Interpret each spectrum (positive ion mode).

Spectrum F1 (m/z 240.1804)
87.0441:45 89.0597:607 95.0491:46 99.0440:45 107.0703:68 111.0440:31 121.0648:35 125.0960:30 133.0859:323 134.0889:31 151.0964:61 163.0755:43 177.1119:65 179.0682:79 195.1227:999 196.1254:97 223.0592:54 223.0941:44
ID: Likely 3,6,9,12-Tetraoxatetradecan-1-ol, CCOCCOCCOCCOCCO (C10H22O5, [M+NH4]+). Estimated probability 0.70. Retention time: 0.5 min.
Chance of each structure for C10H22O5 [M+NH4]+: 3,6,9,12-Tetraoxatetradecan-1-ol, CCOCCOCCOCCOCCO 70% | none of these 30%
Assigned peaks: m/z 87.0441 C4H7O2+ | m/z 89.0597 C4H9O2+ | m/z 95.0491 C6H7O+ | m/z 99.0440 C5H7O2+ | m/z 107.0703 C4H11O3+ from *OCCOCCO | m/z 151.0964 C6H15O4+ from *OCCOCCOCCO | m/z 177.1119 C8H17O4+ | m/z 195.1227 C8H19O5+

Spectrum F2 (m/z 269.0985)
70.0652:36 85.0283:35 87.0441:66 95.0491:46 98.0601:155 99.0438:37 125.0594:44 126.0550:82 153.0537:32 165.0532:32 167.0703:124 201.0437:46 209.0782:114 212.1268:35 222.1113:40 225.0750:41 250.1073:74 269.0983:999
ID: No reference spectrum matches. Formula: undetermined. Precursor loses C2H4O2 to 209.0782. Small ions: 87.0441 C4H7O2+, 85.0283 C4H5O2+. Retention time: 0.5 min.

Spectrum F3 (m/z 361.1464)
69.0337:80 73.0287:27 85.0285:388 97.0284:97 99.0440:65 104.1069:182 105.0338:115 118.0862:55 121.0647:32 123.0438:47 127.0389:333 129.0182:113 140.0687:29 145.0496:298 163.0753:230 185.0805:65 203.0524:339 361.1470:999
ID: Ion C14H26NaO9+, likely [M+Na]+ of C14H26O9; structure open. Estimated probability 0.78. Retention time: 0.5 min.
Assigned peaks: m/z 69.0337 C4H5O+ | m/z 73.0287 C3H5O2+ | m/z 85.0285 C4H5O2+ | m/z 97.0284 C5H5O2+ | m/z 99.0440 C5H7O2+ | m/z 105.0338 C7H5O+ | m/z 121.0647 C8H9O+ | m/z 123.0438 C7H7O2+ | m/z 127.0389 C6H7O3+ | m/z 129.0182 C5H5O4+ | m/z 145.0496 C6H9O4+ | m/z 163.0753 C10H11O2+ | m/z 185.0805 C9H13O4+ | m/z 203.0524 C6H12NaO6+ | m/z 361.1470 precursor

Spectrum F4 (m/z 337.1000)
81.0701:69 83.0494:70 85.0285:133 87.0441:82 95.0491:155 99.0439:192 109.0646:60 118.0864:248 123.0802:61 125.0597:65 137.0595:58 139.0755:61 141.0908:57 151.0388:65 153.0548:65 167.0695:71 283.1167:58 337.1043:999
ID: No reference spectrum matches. Formula: undetermined. Small ions: 118.0864 C5H12NO2+, 87.0441 C4H7O2+, 85.0285 C4H5O2+, 83.0494 C5H7O+, 81.0701 C6H9+. Retention time: 0.5 min.

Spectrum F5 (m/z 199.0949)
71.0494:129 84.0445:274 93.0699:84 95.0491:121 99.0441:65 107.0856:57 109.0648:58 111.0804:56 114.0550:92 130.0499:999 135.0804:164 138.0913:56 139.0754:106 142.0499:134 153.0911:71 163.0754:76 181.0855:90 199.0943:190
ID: Composition C10H15O4+; not identified further. A better scan would help confirm this. Much of the strong signal is not assigned to this ion. Retention time: 0.5 min.

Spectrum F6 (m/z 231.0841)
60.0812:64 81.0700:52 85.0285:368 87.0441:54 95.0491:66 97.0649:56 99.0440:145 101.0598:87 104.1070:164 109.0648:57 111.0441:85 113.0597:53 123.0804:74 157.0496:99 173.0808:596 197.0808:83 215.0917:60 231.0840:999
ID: Ion C8H16NaO6+, likely [M+Na]+ of C8H16O6; structure open. A better scan would help confirm this. Estimated probability 0.75. Retention time: 0.5 min.
Assigned peaks: m/z 81.0700 C6H9+ | m/z 85.0285 C4H5O2+ | m/z 87.0441 C4H7O2+ | m/z 95.0491 C6H7O+ | m/z 97.0649 C6H9O+ | m/z 99.0440 C5H7O2+ | m/z 101.0598 C5H9O2+ | m/z 109.0648 C7H9O+ | m/z 111.0441 C6H7O2+ | m/z 113.0597 C6H9O2+ | m/z 157.0496 C7H9O4+ | m/z 173.0808 C8H13O4+ | m/z 231.0840 precursor

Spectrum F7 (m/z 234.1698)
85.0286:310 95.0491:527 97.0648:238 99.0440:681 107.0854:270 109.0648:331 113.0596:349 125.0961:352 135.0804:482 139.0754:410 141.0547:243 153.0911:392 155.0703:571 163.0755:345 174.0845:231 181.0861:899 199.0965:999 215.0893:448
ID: Best ion formula, uncertain: C11H24NO4+. A better scan would help confirm this. Estimated probability 0.77. Retention time: 0.5 min.
Assigned peaks: m/z 85.0286 C4H5O2+ | m/z 95.0491 C6H7O+ | m/z 97.0648 C6H9O+ | m/z 99.0440 C5H7O2+ | m/z 107.0854 C8H11+ | m/z 109.0648 C7H9O+ | m/z 113.0596 C6H9O2+ | m/z 139.0754 C8H11O2+ | m/z 153.0911 C9H13O2+

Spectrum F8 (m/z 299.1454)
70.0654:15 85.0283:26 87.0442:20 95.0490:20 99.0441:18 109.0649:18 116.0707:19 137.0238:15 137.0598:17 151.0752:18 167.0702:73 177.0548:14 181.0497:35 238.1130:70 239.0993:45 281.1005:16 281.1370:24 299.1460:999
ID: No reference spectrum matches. Formula: undetermined. Small ions: 116.0707 C5H10NO2+, 87.0442 C4H7O2+, 85.0283 C4H5O2+, 70.0654 C4H8N+. Often a marker: 70.0654 (proline immonium); isomers are possible. Retention time: 0.5 min.

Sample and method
Organism: Homo sapiens
Instrument: Q Exactive
Time: day 2
Material: oral cavity swab
Extract: ethanol-water (9:1)
Method: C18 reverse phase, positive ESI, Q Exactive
